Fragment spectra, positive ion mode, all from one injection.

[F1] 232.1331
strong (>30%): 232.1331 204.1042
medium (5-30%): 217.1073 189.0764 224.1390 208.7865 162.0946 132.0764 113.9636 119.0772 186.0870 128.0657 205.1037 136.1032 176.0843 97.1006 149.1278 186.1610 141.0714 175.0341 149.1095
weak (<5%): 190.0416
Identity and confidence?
Ion formula probably C14H18NO2+. RT 4.5 min.

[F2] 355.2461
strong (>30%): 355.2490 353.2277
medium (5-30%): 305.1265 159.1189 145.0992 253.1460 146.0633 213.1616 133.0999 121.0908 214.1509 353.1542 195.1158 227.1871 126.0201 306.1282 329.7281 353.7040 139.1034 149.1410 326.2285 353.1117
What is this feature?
Low-mass fragments fit 133.0999 C10H13+. RT 4.5 min.

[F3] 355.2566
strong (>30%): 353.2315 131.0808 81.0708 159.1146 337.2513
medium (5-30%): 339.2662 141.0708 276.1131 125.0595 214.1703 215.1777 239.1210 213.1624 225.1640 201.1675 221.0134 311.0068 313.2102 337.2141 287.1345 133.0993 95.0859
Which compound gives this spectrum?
Mass differences fit C3H6 to 313.2102. Low-mass fragments fit 131.0808 C5H11N2O2+, 125.0595 C7H9O2+, 95.0859 C7H11+. RT 4.5 min.

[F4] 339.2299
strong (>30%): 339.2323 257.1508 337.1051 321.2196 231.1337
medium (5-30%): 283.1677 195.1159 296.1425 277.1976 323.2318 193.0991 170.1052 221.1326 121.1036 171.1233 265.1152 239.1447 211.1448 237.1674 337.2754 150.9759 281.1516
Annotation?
Mass differences fit H2O to 321.2196, C4H8 to 283.1677. Assigned ions: 321.2196 C23H29O+, 283.1677 C19H23O2+, 257.1508 C17H21O2+, 221.1326 C17H17+, 195.1159 C15H15+, 193.0991 C15H13+. Ion formula probably C23H31O2+. Much of the strong signal is not assigned to this ion. RT 4.3 min.

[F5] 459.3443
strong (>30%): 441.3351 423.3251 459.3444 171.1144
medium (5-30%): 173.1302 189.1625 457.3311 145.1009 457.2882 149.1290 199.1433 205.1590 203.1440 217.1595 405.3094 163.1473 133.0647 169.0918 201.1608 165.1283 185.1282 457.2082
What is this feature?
The ion is C29H47O4+. A better scan would help confirm this. RT 4.5 min.

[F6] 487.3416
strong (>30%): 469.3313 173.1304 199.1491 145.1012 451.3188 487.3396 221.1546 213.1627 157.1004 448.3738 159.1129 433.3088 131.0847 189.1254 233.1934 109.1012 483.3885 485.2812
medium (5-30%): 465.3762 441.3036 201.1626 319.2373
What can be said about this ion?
Mass differences fit H2O to 469.3313, 2 H2O to 451.3188, 3 H2O to 433.3088. Assigned ions: 469.3313 C30H45O4+, 451.3188 C30H43O3+, 213.1627 C16H21+, 145.1012 C11H13+. The ion is C30H47O5+. RT 4.6 min.

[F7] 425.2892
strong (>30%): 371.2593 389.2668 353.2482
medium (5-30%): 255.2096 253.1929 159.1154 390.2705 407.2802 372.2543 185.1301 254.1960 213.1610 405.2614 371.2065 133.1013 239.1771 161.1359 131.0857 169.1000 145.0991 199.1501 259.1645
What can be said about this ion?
Mass differences fit 2 H2O to 389.2668. Ion formula probably C24H41O6+. Another ion of the same compound would help confirm this. RT 4.3 min.

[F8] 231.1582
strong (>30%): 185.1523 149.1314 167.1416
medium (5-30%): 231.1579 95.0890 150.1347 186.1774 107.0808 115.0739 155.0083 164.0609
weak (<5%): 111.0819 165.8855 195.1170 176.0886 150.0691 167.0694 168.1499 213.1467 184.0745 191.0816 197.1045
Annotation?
Mass differences fit CH2O2 to 185.1523, CH2O2 + H2O to 167.1416. Peaks explained: 185.1523 C11H21O2+, 149.1314 C11H17+. Likely formula C12H22O4 ([M+H]+, ion C12H23O4+). (p = 0.82). RT 4.5 min.

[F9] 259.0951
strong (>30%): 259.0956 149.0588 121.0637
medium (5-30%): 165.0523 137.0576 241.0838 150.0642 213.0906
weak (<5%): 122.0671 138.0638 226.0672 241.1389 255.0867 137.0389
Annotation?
Mass differences fit H2O to 241.0838. Tentatively O-Desmethylangolensin, CC(C(=O)c1ccc(O)cc1O)c1ccc(O)cc1 (C15H14O4, [M+H]+). A better scan would help confirm this. (p = 0.53). RT 4.4 min.
Candidates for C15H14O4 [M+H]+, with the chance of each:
  O-Desmethylangolensin, CC(C(=O)c1ccc(O)cc1O)c1ccc(O)cc1, p=53%
  something else, p=47%

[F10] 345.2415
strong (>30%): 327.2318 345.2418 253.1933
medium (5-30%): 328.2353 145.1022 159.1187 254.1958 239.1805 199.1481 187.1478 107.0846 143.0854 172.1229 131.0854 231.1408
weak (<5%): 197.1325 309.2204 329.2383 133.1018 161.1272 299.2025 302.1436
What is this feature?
Mass differences fit H2O to 327.2318. Fragments: 327.2318 C22H31O2+, 253.1933 C19H25+, 199.1481 C15H19+. Likely formula C22H36O5 ([M+H-2H2O]+, ion C22H33O3+). Likely class: Steroids and steroid derivatives. (p = 0.72). RT 4.7 min.
Candidates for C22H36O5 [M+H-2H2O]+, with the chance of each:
  Bisnorcholic acid, CC(C(=O)O)C1CCC2C3C(O)CC4CC(O)CCC4(C)C3CC(O)C12C, p=8%
  Dinoravicholic acid, CC(C(=O)O)C1C(O)CC2C3C(O)CC4CC(O)CCC4(C)C3CCC21C, p=7%
  something else, p=85%

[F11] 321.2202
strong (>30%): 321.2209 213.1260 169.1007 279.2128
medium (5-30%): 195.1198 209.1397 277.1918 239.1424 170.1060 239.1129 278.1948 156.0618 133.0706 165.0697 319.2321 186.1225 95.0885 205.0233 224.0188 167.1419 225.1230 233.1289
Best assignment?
Ion formula probably C23H29O+. Another ion of the same compound would help confirm this. Much of the strong signal is not assigned to this ion. RT 4.3 min.

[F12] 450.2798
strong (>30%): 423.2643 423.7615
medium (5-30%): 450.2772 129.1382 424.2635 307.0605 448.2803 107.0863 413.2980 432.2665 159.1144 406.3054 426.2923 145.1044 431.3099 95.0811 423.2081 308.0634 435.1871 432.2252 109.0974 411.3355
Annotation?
Low-mass fragments fit 129.1382 C7H17N2+. RT 4.7 min.

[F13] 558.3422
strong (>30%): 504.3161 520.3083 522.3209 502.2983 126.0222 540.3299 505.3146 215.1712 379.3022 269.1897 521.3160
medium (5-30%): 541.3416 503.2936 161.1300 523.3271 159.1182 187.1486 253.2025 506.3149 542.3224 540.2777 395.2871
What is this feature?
Mass differences fit H2O to 540.3299, 2 H2O to 522.3209. Ion formula probably C29H52NO7S+. A better scan would help confirm this. RT 4.6 min.

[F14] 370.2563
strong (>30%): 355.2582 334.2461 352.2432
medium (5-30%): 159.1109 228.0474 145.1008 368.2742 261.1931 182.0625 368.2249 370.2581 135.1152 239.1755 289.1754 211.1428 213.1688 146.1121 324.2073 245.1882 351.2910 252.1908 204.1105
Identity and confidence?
Low-mass fragments fit 145.1008 C11H13+. RT 4.6 min.

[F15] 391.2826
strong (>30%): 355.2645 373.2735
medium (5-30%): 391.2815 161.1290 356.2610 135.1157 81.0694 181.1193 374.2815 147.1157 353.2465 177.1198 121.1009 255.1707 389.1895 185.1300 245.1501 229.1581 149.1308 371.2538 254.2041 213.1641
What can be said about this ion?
The ion is C24H39O4+. A better scan would help confirm this. RT 4.5 min.

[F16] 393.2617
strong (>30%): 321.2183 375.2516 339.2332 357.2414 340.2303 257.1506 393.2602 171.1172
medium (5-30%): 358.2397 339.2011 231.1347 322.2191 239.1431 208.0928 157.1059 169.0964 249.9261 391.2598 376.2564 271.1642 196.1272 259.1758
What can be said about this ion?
Mass differences fit H2O to 375.2516, 2 H2O to 357.2414. Ion formula probably C23H37O5+. A better scan would help confirm this. RT 4.3 min.

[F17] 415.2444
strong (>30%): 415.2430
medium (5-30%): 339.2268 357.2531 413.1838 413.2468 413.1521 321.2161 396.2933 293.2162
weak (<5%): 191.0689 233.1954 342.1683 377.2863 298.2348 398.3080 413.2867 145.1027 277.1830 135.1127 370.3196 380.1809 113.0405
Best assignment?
Assigned ions: 339.2268 C21H32NaO2+, 321.2161 C21H30NaO+. Ion formula probably C23H36NaO5+. RT 4.3 min.

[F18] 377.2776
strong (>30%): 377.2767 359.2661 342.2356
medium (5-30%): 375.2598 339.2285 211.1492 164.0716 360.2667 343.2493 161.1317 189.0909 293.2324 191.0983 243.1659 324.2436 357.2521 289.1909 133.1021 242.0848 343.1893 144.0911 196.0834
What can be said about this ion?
Mass differences fit H2O to 359.2661. Ion formula probably C22H37N2O3+. A better scan would help confirm this. RT 4.4 min.

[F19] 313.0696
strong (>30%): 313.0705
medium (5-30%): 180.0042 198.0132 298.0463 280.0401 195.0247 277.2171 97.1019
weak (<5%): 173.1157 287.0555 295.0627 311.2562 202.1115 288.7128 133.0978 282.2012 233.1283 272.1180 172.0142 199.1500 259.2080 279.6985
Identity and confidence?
The ion is C17H13O6+. RT 4.5 min.

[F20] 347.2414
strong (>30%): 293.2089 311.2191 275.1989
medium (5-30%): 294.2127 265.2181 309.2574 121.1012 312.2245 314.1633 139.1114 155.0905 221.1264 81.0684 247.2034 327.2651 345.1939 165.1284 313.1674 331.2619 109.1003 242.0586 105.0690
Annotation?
Mass differences fit 2 H2O to 311.2191, 3 H2O to 293.2089. Likely formula C18H34O6 ([M+H]+, ion C18H35O6+). A better scan would help confirm this. (p = 0.90). RT 4.3 min.
Candidates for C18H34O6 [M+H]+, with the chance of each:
  Phloionic acid, O=C(O)CCCCCCCC(O)C(O)CCCCCCCC(=O)O, p=26%
  something else, p=74%

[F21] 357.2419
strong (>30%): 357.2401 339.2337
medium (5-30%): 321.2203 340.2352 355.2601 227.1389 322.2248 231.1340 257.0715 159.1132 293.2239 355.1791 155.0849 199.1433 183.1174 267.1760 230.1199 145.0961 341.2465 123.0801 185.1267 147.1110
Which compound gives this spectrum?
Mass differences fit 2 H2O to 321.2203. The ion is C23H33O3+. A better scan would help confirm this. RT 4.3 min.

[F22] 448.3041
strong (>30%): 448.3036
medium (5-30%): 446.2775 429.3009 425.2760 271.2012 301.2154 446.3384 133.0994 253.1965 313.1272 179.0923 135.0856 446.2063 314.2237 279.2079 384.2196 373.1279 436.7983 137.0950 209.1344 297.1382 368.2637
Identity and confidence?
Fragments: 301.2154 C20H29O2+, 137.0950 C9H13O+. Ion formula probably C26H42NO5+. RT 4.5 min.

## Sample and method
Sample origin: Mus musculus
Instrument: maXis
This injection: material: feces
Dataset: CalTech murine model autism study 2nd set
